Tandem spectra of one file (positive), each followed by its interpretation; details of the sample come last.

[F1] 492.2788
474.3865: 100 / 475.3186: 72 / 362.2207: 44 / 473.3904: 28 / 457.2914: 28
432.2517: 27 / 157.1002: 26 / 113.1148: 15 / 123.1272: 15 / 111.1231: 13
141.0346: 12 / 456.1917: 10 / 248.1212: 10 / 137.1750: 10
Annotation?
The ion is C23H42NO10+. This scan alone may not settle the call. tR 5.8 min.

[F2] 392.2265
99.0436: 100 (C5H7O2+) / 113.0591: 89 (C6H9O2+) / 97.0642: 88 (C6H9O+) / 115.0749: 63 (C6H11O2+) / 95.0853: 49 (C7H11+)
123.0802: 45 (C8H11O+) / 101.0586: 38 (C5H9O2+) / 374.2335: 35 / 164.1064: 33 (C10H14NO+) / 111.0806: 32 (C7H11O+)
374.3089: 32 / 141.0902: 30 (C8H13O2+) / 109.1009: 30 (C8H13+) / 137.0951: 27 (C9H13O+)
Which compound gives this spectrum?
Best ion formula, uncertain: C18H34NO8+. Confidence 0.64. tR 5.8 min.

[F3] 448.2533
97.0643: 100 (C6H9O+) / 115.0749: 82 (C6H11O2+) / 99.0435: 77 (C5H7O2+) / 169.0857: 73 (C9H13O3+) / 113.0594: 53 (C6H9O2+)
131.0699: 42 (C6H11O3+) / 101.0592: 37 (C5H9O2+) / 123.0800: 36 (C8H11O+) / 109.0647: 33 (C7H9O+) / 141.0907: 25 (C8H13O2+)
111.0802: 22 (C7H11O+) / 157.0851: 21 (C8H13O3+) / 111.0436: 19 (C6H7O2+) / 95.0856: 18 (C7H11+)
Which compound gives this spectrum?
Best ion formula, uncertain: C21H38NO9+. Confidence 0.59. tR 5.8 min.

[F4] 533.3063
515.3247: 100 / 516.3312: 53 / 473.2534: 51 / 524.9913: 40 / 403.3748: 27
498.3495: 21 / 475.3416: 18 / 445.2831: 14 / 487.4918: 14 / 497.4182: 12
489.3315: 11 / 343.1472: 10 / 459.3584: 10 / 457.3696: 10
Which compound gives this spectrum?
Best ion formula, uncertain: C25H45N2O10+. This ion alone may not settle the call. tR 5.8 min.

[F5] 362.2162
99.0436: 100 (C5H7O2+) / 97.0643: 77 (C6H9O+) / 113.0594: 56 (C6H9O2+) / 101.0595: 43 (C5H9O2+) / 115.0753: 41 (C6H11O2+)
123.0802: 35 (C8H11O+) / 111.0798: 28 (C7H11O+) / 157.0859: 24 (C8H13O3+) / 131.0705: 23 (C6H11O3+) / 137.0956: 16 (C9H13O+)
125.0593: 12 (C7H9O2+) / 139.0748: 11 (C8H11O2+) / 95.0852: 11 (C7H11+) / 141.0910: 11 (C8H13O2+)
What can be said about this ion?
Likely formula C17H28O7 ([M+NH4]+, ion C17H32NO7+). Confidence 0.78. tR 5.8 min.

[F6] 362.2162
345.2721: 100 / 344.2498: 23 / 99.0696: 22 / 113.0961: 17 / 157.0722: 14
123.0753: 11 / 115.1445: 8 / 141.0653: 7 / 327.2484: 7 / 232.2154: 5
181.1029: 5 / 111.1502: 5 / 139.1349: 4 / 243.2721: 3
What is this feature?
The ion is C17H32NO7+. This scan alone may not settle the call. tR 5.9 min.

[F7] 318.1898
99.0436: 100 (C5H7O2+) / 97.0643: 41 (C6H9O+) / 157.0855: 39 (C8H13O3+) / 115.0750: 34 (C6H11O2+) / 101.0594: 13 (C5H9O2+)
113.0594: 12 (C6H9O2+) / 123.0806: 8 (C8H11O+) / 141.0908: 7 (C8H13O2+) / 169.0853: 7 (C9H13O3+) / 125.0589: 6 (C7H9O2+)
95.0852: 6 (C7H11+) / 145.0495: 5 (C6H9O4+) / 137.0950: 5 (C9H13O+) / 109.0640: 5 (C7H9O+)
What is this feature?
Likely formula C15H24O6 ([M+NH4]+, ion C15H28NO6+). Confidence 0.88. tR 5.9 min.
Possible structures for C15H24O6 [M+NH4]+ (probability): CC=COC1C(C2COC(C)(C)O2)OC2OC(C)(C)OC21 (0.11) | other (0.89)

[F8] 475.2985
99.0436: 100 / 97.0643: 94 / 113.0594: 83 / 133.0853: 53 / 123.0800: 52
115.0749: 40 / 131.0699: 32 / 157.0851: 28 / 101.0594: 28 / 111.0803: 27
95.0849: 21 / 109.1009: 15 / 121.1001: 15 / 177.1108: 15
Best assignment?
Low-mass fragments fit 109.1009 C8H13+. Ranked ion formulas (unconfirmed): C28H44O4P+, score 0.33. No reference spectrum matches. tR 5.9 min.

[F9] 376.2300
99.0437: 100 (C5H7O2+) / 97.0643: 44 (C6H9O+) / 115.0751: 34 (C6H11O2+) / 157.0856: 34 (C8H13O3+) / 113.0593: 23 (C6H9O2+)
101.0592: 20 (C5H9O2+) / 142.0987: 19 / 141.0904: 17 (C8H13O2+) / 123.0800: 16 (C8H11O+) / 111.0798: 13 (C7H11O+)
111.0439: 13 (C6H7O2+) / 171.0642: 9 (C8H11O4+) / 109.0644: 9 (C7H9O+) / 127.0757: 8 (C7H11O2+)
What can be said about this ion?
Best ion formula, uncertain: C18H34NO7+. This scan alone may not settle the call. Confidence 0.68. tR 5.9 min.

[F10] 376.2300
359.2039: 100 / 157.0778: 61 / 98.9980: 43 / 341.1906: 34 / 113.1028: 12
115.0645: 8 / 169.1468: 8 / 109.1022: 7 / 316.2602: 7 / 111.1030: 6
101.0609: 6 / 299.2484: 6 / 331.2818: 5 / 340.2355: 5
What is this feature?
Best ion formula, uncertain: C22H34NO2S+. tR 5.9 min.

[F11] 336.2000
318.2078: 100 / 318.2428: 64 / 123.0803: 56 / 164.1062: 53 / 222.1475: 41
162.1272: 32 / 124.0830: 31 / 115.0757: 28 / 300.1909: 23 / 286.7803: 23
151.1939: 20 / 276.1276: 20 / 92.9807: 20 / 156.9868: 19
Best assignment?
Best ion formula, uncertain: C15H30NO7+. This ion alone may not settle the call. tR 5.9 min.

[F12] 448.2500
97.0643: 100 (C6H9O+) / 115.0750: 78 (C6H11O2+) / 169.0855: 74 (C9H13O3+) / 99.0436: 68 (C5H7O2+) / 113.0596: 42 (C6H9O2+)
101.0594: 40 (C5H9O2+) / 123.0801: 39 (C8H11O+) / 131.0702: 35 (C6H11O3+) / 111.0801: 33 (C7H11O+) / 109.0646: 31 (C7H9O+)
125.0595: 27 (C7H9O2+) / 141.0910: 25 (C8H13O2+) / 95.0847: 17 (C7H11+) / 187.0968: 16 (C9H15O4+)
Identity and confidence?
Best ion formula, uncertain: C21H38NO9+. Confidence 0.59. tR 6.0 min.

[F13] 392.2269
99.0436: 100 (C5H7O2+) / 97.0643: 92 (C6H9O+) / 113.0594: 79 (C6H9O2+) / 101.0593: 56 (C5H9O2+) / 115.0749: 55 (C6H11O2+)
131.0698: 48 (C6H11O3+) / 123.0798: 45 (C8H11O+) / 374.2432: 36 / 111.0798: 29 (C7H11O+) / 164.1052: 25
149.0232: 24 (C8H5O3+) / 374.3138: 24 / 141.0910: 24 (C8H13O2+) / 109.0648: 23 (C7H9O+)
What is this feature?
Best ion formula, uncertain: C18H34NO8+. Confidence 0.64. tR 6.0 min.

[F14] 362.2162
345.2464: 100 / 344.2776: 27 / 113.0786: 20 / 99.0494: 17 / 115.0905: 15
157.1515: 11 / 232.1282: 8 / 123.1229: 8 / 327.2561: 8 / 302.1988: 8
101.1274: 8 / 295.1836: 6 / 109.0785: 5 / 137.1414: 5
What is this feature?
The ion is C17H32NO7+. This scan alone may not settle the call. Much of the strong signal is not assigned to this ion. tR 6.1 min.

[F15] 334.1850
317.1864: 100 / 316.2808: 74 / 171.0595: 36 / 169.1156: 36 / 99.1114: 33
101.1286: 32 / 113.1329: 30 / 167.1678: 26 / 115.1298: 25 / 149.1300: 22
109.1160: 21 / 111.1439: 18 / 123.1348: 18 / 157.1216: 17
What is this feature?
The ion is C15H28NO7+. This scan alone may not settle the call. tR 6.1 min.

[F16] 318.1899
99.0436: 100 (C5H7O2+) / 97.0643: 46 (C6H9O+) / 157.0855: 34 (C8H13O3+) / 115.0750: 34 (C6H11O2+) / 101.0593: 12 (C5H9O2+)
113.0595: 11 (C6H9O2+) / 123.0802: 8 (C8H11O+) / 141.0908: 7 (C8H13O2+) / 169.0856: 6 (C9H13O3+) / 95.0848: 5 (C7H11+)
318.1869: 5 / 111.0800: 4 (C7H11O+) / 143.0695: 4 / 127.0753: 4
Best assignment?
Likely formula C15H24O6 ([M+NH4]+, ion C15H28NO6+). Confidence 0.88. tR 6.1 min.
Possible structures for C15H24O6 [M+NH4]+ (probability): CC=COC1C(C2COC(C)(C)O2)OC2OC(C)(C)OC21 (0.11) | other (0.89)

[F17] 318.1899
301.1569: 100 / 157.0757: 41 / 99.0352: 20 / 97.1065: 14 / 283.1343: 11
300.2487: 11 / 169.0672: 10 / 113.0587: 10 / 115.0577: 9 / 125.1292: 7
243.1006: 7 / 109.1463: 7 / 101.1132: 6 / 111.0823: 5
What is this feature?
The ion is C15H28NO6+. This scan alone may not settle the call. Much of the strong signal is not assigned to this ion. tR 6.1 min.

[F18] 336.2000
318.2063: 100 / 318.2457: 55 / 123.0804: 49 (C8H11O+) / 164.1062: 48 (C10H14NO+) / 222.1485: 42 (C13H20NO2+)
204.1377: 39 (C13H18NO+) / 137.0961: 32 (C9H13O+) / 97.0646: 27 (C6H9O+) / 248.2049: 27 / 218.1547: 24 (C14H20NO+)
312.7401: 22 / 318.1592: 21 / 109.1019: 20 (C8H13+) / 138.0910: 20 (C8H12NO+)
Best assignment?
Best ion formula, uncertain: C15H30NO7+. This ion alone may not settle the call. Confidence 0.63. tR 6.1 min.

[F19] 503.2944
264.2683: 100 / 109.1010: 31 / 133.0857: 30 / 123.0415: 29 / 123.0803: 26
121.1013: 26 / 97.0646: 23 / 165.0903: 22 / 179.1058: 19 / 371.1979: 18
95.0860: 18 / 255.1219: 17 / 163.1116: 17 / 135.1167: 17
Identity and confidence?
Low-mass fragments fit 135.1167 C10H15+, 121.1013 C9H13+, 109.1010 C8H13+, 95.0860 C7H11+. Formula: undetermined. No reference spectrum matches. tR 6.1 min.

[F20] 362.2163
99.0436: 100 (C5H7O2+) / 97.0642: 77 (C6H9O+) / 113.0596: 54 (C6H9O2+) / 123.0802: 37 (C8H11O+) / 115.0748: 33 (C6H11O2+)
101.0592: 33 (C5H9O2+) / 131.0698: 26 (C6H11O3+) / 157.0855: 23 (C8H13O3+) / 95.0849: 21 (C7H11+) / 111.0800: 17 (C7H11O+)
141.0897: 15 / 109.1013: 13 (C8H13+) / 121.1002: 12 (C9H13+) / 137.0948: 10
Identity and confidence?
Likely formula C17H28O7 ([M+NH4]+, ion C17H32NO7+). Confidence 0.79. tR 6.2 min.

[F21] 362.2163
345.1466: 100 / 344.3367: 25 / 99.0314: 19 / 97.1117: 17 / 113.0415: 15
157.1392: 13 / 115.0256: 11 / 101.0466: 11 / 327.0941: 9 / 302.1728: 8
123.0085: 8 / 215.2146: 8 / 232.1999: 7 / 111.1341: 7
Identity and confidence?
The ion is C17H32NO7+. This scan alone may not settle the call. tR 6.2 min.

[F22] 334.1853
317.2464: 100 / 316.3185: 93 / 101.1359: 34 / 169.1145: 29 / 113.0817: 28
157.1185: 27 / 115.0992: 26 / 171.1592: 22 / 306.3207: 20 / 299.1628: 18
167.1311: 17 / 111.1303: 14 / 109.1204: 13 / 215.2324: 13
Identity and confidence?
Best ion formula, uncertain: C15H28NO7+. This scan alone may not settle the call. tR 6.2 min.

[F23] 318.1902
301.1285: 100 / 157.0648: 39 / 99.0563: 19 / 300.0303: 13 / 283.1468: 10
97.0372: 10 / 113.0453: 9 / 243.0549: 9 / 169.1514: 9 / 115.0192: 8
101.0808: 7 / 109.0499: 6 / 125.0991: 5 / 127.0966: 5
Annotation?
The ion is C15H28NO6+. This scan alone may not settle the call. Much of the strong signal is not assigned to this ion. tR 6.2 min.

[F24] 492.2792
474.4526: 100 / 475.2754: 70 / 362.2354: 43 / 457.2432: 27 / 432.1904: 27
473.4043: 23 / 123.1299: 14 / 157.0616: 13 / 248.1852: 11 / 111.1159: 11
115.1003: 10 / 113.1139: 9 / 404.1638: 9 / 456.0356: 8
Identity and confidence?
The ion is C23H42NO10+. This scan alone may not settle the call. tR 6.3 min.

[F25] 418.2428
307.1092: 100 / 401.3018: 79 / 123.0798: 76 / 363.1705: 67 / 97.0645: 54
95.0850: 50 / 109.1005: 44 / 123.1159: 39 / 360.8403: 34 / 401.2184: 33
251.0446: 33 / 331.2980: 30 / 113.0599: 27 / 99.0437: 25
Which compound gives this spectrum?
Neutral losses: NH3 to 401.2184. Low-mass fragments fit 95.0850 C7H11+. Formula: undetermined. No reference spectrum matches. tR 6.3 min.

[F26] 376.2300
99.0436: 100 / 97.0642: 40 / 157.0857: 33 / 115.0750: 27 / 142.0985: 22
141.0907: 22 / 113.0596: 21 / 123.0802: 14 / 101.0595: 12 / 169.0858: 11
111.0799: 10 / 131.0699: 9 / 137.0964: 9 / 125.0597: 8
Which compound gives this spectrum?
Ranked ion formulas (unconfirmed): C16H35NNaO7+, score 0.73; C18H34NO7+, score 0.26. If right, neutral C16H35NO7, [M+Na]+. Assuming C16H35NNaO7+: fragments: 169.0858 C9H13O3+, 157.0857 C8H13O3+, 141.0907 C8H13O2+, 137.0964 C9H13O+, 131.0699 C6H11O3+, 125.0597 C7H9O2+, 123.0802 C8H11O+, 115.0750 C6H11O2+, 113.0596 C6H9O2+, 111.0799 C7H11O+, 101.0595 C5H9O2+, 99.0436 C5H7O2+, 97.0642 C6H9O+. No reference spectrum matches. tR 6.3 min.

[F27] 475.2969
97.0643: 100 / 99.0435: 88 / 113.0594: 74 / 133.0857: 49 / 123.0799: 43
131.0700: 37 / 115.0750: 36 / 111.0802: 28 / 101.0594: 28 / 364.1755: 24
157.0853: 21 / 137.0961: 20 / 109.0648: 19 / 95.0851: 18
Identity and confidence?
Ranked ion formulas (unconfirmed): C28H44O4P+, score 0.51. If right, neutral C28H43O4P, [M+H]+. Assuming C28H44O4P+: fragments: 137.0961 C9H13O+, 123.0799 C8H11O+, 111.0802 C7H11O+, 109.0648 C7H9O+, 97.0643 C6H9O+, 95.0851 C7H11+. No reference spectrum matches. tR 6.3 min.

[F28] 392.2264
99.0436: 100 (C5H7O2+) / 97.0643: 91 (C6H9O+) / 113.0592: 62 (C6H9O2+) / 374.3089: 62 / 123.0801: 62 (C8H11O+)
374.2367: 50 / 115.0751: 46 (C6H11O2+) / 101.0597: 46 (C5H9O2+) / 164.1060: 45 (C10H14NO+) / 95.0851: 45 (C7H11+)
137.0964: 40 (C9H13O+) / 121.1008: 34 (C9H13+) / 109.1005: 32 (C8H13+) / 125.0578: 29
Best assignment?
Best ion formula, uncertain: C18H34NO8+. This scan alone may not settle the call. Confidence 0.73. tR 6.3 min.

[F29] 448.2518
97.0642: 100 (C6H9O+) / 115.0749: 94 (C6H11O2+) / 169.0854: 91 (C9H13O3+) / 99.0436: 82 (C5H7O2+) / 113.0592: 63 (C6H9O2+)
101.0592: 41 (C5H9O2+) / 109.0645: 35 (C7H9O+) / 123.0799: 31 (C8H11O+) / 131.0700: 30 (C6H11O3+) / 141.0905: 27 (C8H13O2+)
125.0594: 27 (C7H9O2+) / 111.0804: 24 (C7H11O+) / 127.0751: 21 (C7H11O2+) / 111.0440: 20 (C6H7O2+)
Which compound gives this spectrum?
Best ion formula, uncertain: C21H38NO9+. Confidence 0.59. tR 6.4 min.

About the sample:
Instrument: LTQ Velos ETD
Study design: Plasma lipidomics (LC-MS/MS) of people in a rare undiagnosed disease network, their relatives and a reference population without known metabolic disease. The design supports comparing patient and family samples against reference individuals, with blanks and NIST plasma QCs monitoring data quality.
Method: LC-MS/MS lipidomics positive mode
Run type: blank
Study: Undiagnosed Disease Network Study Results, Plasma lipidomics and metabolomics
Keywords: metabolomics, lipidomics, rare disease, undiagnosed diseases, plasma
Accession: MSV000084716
